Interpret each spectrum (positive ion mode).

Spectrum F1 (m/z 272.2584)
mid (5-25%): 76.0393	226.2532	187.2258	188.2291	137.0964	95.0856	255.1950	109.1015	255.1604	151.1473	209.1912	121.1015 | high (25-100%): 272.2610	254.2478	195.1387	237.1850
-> Mass differences fit H2O to 254.2478, CH2O2 to 226.2532. Low-mass fragments fit 76.0393 C2H6NO2+. Formula: undetermined. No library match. Observed at 585 s.

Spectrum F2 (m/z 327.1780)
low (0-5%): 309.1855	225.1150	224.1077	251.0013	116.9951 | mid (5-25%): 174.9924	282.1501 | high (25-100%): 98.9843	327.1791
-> [M+Na]+ of C15H28O6; a weak lead is 6-oxo-6-[2-(2-pentoxyethoxy)ethoxy]hexanoic acid, CCCCCOCCOCCOC(=O)CCCCC(=O)O or something close to it. Another ion of the same compound would help confirm this. Estimated probability 0.52. Observed at 563 s.

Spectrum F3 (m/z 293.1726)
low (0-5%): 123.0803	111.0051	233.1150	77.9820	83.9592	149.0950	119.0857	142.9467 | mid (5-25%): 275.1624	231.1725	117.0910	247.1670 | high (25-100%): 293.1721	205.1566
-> Likely formula C15H26O4 ([M+Na]+, ion C15H26NaO4+). Estimated probability 0.83. Observed at 463 s.
Annotated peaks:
- 111.0051: C3H4NaO3+ loss of C12H22O
- 117.0910: C6H13O2+ loss of C9H13NaO2
- 119.0857: C9H11+ loss of C6H15NaO4
- 123.0803: C8H11O+ loss of C7H15NaO3
- 205.1566: C12H22NaO+ loss of C3H4O3
- 231.1725: C14H24NaO+ loss of CH2O3
- 233.1150: C12H18NaO3+ loss of C3H8O
- 247.1670: C14H24NaO2+ loss of CH2O2
- 275.1624: C15H24NaO3+ loss of H2O
- 293.1721: C15H26NaO4+ precursor

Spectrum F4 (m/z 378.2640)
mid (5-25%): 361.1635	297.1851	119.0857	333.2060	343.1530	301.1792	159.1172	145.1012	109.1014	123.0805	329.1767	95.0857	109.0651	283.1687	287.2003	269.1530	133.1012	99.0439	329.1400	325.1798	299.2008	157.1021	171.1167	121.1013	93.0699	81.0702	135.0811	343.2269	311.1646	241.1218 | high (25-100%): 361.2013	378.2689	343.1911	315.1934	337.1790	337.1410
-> Mass differences fit C2H7N to 333.2060, C3H9NO2 to 287.2003. Low-mass fragments fit 171.1167 C13H15+, 159.1172 C12H15+, 145.1012 C11H13+, 133.1012 C10H13+, 123.0805 C8H11O+, 121.1013 C9H13+, 119.0857 C9H11+, 109.1014 C8H13+, 109.0651 C7H9O+, 99.0439 C5H7O2+, 95.0857 C7H11+, 93.0699 C7H9+, 81.0702 C6H9+. Formula: undetermined. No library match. Observed at 556 s.

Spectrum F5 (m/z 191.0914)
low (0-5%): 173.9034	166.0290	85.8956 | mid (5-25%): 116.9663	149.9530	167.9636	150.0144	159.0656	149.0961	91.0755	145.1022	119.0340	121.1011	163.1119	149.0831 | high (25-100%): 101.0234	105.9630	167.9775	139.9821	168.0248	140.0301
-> Likely formula C8H14O5 ([M+H]+, ion C8H15O5+). Some main peaks are unassigned, so the spectrum may be mixed. Observed at 400 s.

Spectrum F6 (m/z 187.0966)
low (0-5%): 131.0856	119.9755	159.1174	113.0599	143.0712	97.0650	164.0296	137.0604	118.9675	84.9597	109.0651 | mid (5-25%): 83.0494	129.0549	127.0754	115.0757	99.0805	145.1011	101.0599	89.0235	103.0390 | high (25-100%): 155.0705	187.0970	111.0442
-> Likely formula C9H14O4 ([M+H]+, ion C9H15O4+). Estimated probability 0.74. Observed at 562 s.
Annotated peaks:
- 83.0494: C5H7O+ loss of C4H8O3
- 89.0235: C3H5O3+ loss of C6H10O
- 99.0805: C6H11O+ loss of C3H4O3
- 101.0599: C5H9O2+ loss of C4H6O2
- 103.0390: C4H7O3+ loss of C5H8O
- 111.0442: C6H7O2+ loss of C3H8O2
- 115.0757: C6H11O2+ loss of C3H4O2
- 127.0754: C7H11O2+ loss of C2H4O2
- 129.0549: C6H9O3+ loss of C3H6O
- 155.0705: C8H11O3+ loss of CH4O
- 187.0970: C9H15O4+ precursor

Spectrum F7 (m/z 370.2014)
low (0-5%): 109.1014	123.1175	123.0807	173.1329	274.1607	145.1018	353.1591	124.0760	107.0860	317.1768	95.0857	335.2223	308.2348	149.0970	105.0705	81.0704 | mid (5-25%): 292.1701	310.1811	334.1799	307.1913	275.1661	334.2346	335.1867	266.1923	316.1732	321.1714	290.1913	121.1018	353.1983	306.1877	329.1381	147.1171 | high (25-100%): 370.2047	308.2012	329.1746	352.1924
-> Mass differences fit 2 H2O to 334.1799, C2H4O2 to 310.1811. Low-mass fragments fit 173.1329 C13H17+, 147.1171 C11H15+, 124.0760 C7H10NO+, 123.0807 C8H11O+, 121.1018 C9H13+, 109.1014 C8H13+, 107.0860 C8H11+, 95.0857 C7H11+, 81.0704 C6H9+. Formula: undetermined. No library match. Observed at 522 s.

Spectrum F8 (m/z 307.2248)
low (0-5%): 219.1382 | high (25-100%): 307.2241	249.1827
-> Likely formula C17H32O3 ([M+Na]+, ion C17H32NaO3+). Estimated probability 0.74. Observed at 576 s.
Annotated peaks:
- 249.1827: C14H26NaO2+ loss of C3H6O
- 307.2241: C17H32NaO3+ precursor

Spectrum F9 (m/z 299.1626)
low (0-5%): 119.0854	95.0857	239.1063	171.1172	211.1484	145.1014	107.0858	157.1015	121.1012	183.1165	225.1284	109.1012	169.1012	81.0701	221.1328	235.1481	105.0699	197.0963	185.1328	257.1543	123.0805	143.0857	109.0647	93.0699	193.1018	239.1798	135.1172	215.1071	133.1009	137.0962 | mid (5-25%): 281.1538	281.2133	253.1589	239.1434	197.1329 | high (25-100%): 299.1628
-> Low-mass fragments fit 171.1172 C13H15+, 169.1012 C13H13+, 157.1015 C12H13+, 145.1014 C11H13+, 143.0857 C11H11+, 137.0962 C9H13O+, 135.1172 C10H15+, 133.1009 C10H13+, 123.0805 C8H11O+, 121.1012 C9H13+, 119.0854 C9H11+, 109.1012 C8H13+, 109.0647 C7H9O+, 107.0858 C8H11+, 105.0699 C8H9+, 95.0857 C7H11+, 93.0699 C7H9+, 81.0701 C6H9+. Formula: undetermined. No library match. Observed at 559 s.

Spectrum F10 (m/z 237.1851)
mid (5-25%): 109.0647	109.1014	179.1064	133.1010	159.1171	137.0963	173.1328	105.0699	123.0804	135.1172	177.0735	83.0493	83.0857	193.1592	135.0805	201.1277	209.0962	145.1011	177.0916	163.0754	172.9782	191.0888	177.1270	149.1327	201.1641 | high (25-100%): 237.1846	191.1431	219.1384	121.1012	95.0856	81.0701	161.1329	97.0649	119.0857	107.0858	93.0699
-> Likely formula C15H24O2 ([M+H]+, ion C15H25O2+). Estimated probability 0.76. Observed at 529 s.
Annotated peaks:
- 81.0701: C6H9+ loss of C9H16O2
- 83.0493: C5H7O+ loss of C10H18O
- 83.0857: C6H11+ loss of C9H14O2
- 93.0699: C7H9+ loss of C8H16O2
- 95.0856: C7H11+ loss of C8H14O2
- 97.0649: C6H9O+ loss of C9H16O
- 105.0699: C8H9+ loss of C7H16O2
- 107.0858: C8H11+ loss of C7H14O2
- 109.0647: C7H9O+ loss of C8H16O
- 109.1014: C8H13+ loss of C7H12O2
- 119.0857: C9H11+ loss of C6H14O2
- 121.1012: C9H13+ loss of C6H12O2
- 123.0804: C8H11O+ loss of C7H14O
- 133.1010: C10H13+ loss of C5H12O2
- 135.0805: C9H11O+ loss of C6H14O
- 135.1172: C10H15+ loss of C5H10O2
- 137.0963: C9H13O+ loss of C6H12O
- 149.1327: C11H17+ loss of C4H8O2
- 159.1171: C12H15+ loss of C3H10O2
- 161.1329: C12H17+ loss of C3H8O2
- 173.1328: C13H17+ loss of C2H8O2
- 177.1270: C12H17O+ loss of C3H8O
- 179.1064: C11H15O2+ loss of C4H10
- 191.1431: C13H19O+ loss of C2H6O
- 193.1592: C13H21O+ loss of C2H4O
- 201.1641: C15H21+ loss of 2 H2O
- 237.1846: C15H25O2+ precursor

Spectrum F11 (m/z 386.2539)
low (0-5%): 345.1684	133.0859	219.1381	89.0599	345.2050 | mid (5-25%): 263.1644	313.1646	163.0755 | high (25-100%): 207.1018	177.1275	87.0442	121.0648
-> [M+NH4]+ of C20H32O6, probably Cc1cc(CCC(=O)OCCOCCOCCO)cc(C(C)(C)C)c1O. Class: Benzene and substituted derivatives. Estimated probability 0.80. Observed at 531 s.
Possible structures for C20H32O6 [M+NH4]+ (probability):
- 0.80 Cc1cc(CCC(=O)OCCOCCOCCO)cc(C(C)(C)C)c1O
- 0.20 not listed
Annotated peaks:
- 87.0442: C4H7O2+
- 121.0648: C8H9O+
- 163.0755: C10H11O2+
- 177.1275: C12H17O+ (*Cc1cc(C)c(O)c(C(C)(C)C)c1)
- 207.1018: C12H15O3+ loss of C8H21NO3
- 313.1646: C16H25O6+ (*c1cc(CCC(=O)OCCOCCOCCO)cc(C)c1O)

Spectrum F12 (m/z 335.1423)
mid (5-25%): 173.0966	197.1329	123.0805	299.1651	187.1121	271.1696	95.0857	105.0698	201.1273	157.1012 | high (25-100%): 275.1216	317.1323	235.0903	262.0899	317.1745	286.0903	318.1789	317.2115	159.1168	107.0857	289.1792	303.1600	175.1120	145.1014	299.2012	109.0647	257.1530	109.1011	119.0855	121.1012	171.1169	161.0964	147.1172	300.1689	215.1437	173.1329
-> Mass differences fit H2O to 317.1323, C2H4O2 to 275.1216. Ranked ion formulas (unconfirmed): C17H23N2O3S+ (71% of fragment height). The first would be C17H22N2O3S as [M+H]+. If C17H23N2O3S+: assigned ions: 317.1323 C17H21N2O2S+, 286.0903 C16H16NO2S+, 275.1216 C15H19N2OS+, 262.0899 C14H16NO2S+, 257.1530 C17H21O2+, 235.0903 C12H15N2OS+, 215.1437 C15H19O+, 201.1273 C14H17O+, 197.1329 C15H17+, 187.1121 C13H15O+, 175.1120 C12H15O+, 173.1329 C13H17+, 173.0966 C12H13O+, 171.1169 C13H15+, 161.0964 C11H13O+, 159.1168 C12H15+, 157.1012 C12H13+, 147.1172 C11H15+, 145.1014 C11H13+, 123.0805 C8H11O+, 121.1012 C9H13+, 119.0855 C9H11+, 109.1011 C8H13+, 109.0647 C7H9O+, 107.0857 C8H11+, 105.0698 C8H9+, 95.0857 C7H11+. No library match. Observed at 555 s.

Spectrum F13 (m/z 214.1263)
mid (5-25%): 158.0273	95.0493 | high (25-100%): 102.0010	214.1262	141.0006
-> [M+H]+ of C11H19NOS, probably Octhilinone, CCCCCCCCn1sccc1=O. Class: Heteroaromatic compounds. Estimated probability 0.89. Observed at 568 s.
Possible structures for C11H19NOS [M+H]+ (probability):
- 0.89 Octhilinone, CCCCCCCCn1sccc1=O
- 0.11 not listed
Annotated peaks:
- 95.0493: C6H7O+ loss of C5H13NS
- 102.0010: C3H4NOS+ loss of C8H16
- 214.1262: C11H20NOS+ precursor

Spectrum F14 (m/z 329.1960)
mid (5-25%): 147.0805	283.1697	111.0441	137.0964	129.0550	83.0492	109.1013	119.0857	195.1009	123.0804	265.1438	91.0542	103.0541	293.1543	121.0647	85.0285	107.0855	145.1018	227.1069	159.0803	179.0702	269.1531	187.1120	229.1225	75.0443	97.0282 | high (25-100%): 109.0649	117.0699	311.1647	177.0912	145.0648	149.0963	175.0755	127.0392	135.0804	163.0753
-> Likely formula C17H28O6 ([M+H]+, ion C17H29O6+). Estimated probability 0.78. Observed at 505 s.
Annotated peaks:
- 75.0443: C3H7O2+
- 83.0492: C5H7O+
- 85.0285: C4H5O2+
- 91.0542: C7H7+
- 97.0282: C5H5O2+
- 103.0541: C8H7+
- 107.0855: C8H11+
- 109.0649: C7H9O+
- 109.1013: C8H13+
- 111.0441: C6H7O2+
- 117.0699: C9H9+
- 119.0857: C9H11+
- 121.0647: C8H9O+
- 123.0804: C8H11O+
- 127.0392: C6H7O3+
- 129.0550: C6H9O3+
- 135.0804: C9H11O+ loss of C8H18O5
- 137.0964: C9H13O+ loss of C8H16O5
- 145.0648: C10H9O+ loss of C7H20O5
- 145.1018: C11H13+ loss of C6H16O6
- 147.0805: C10H11O+ loss of C7H18O5
- 149.0963: C10H13O+ loss of C7H16O5
- 159.0803: C11H11O+ loss of C6H18O5
- 163.0753: C10H11O2+ loss of C7H18O4
- 175.0755: C11H11O2+ loss of C6H18O4
- 177.0912: C11H13O2+ loss of C6H16O4
- 179.0702: C10H11O3+ loss of C7H18O3
- 195.1009: C11H15O3+ loss of C6H14O3
- 227.1069: C15H15O2+ loss of C2H14O4
- 229.1225: C15H17O2+ loss of C2H12O4
- 265.1438: C15H21O4+ loss of C2H8O2

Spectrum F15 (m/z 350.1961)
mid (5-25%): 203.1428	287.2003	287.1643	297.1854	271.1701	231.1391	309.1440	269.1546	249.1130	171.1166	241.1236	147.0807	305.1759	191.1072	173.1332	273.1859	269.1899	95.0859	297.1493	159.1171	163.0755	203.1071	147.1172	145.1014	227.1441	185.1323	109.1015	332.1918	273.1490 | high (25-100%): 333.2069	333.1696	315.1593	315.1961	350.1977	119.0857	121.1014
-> Likely formula C19H24O5 ([M+NH4]+, ion C19H28NO5+). Estimated probability 0.97. Observed at 533 s.
Annotated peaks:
- 95.0859: C7H11+
- 109.1015: C8H13+
- 119.0857: C9H11+
- 121.1014: C9H13+
- 145.1014: C11H13+
- 147.0807: C10H11O+
- 147.1172: C11H15+
- 159.1171: C12H15+ loss of C7H13NO5
- 163.0755: C10H11O2+ loss of C9H17NO3
- 171.1166: C13H15+ loss of C6H13NO5
- 173.1332: C13H17+ loss of C6H11NO5
- 185.1323: C14H17+ loss of C5H11NO5
- 191.1072: C12H15O2+ loss of C7H13NO3
- 203.1071: C13H15O2+ loss of C6H13NO3
- 203.1428: C14H19O+ loss of C5H9NO4
- 227.1441: C16H19O+ loss of C3H9NO4
- 231.1391: C15H19O2+ loss of C4H9NO3
- 249.1130: C14H17O4+ loss of C5H11NO
- 269.1546: C18H21O2+ loss of CH7NO3
- 271.1701: C18H23O2+ loss of CH5NO3
- 273.1490: C17H21O3+ loss of C2H7NO2
- 273.1859: C18H25O2+ loss of CH3NO3
- 287.1643: C18H23O3+ loss of CH5NO2
- 297.1493: C19H21O3+ loss of 2 H2O + NH3
- 305.1759: C18H25O4+ loss of CH3NO
- 315.1593: C19H23O4+ loss of H2O + NH3
- 333.1696: C19H25O5+ loss of NH3
- 350.1977: C19H28NO5+ precursor

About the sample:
Source given for the study: environmental samples
Mass spectrometer: Q Exactive
Sample: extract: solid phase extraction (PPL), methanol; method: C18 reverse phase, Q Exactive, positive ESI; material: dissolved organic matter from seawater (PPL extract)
Project: Lab ETNP 2017 and 2018
Accession: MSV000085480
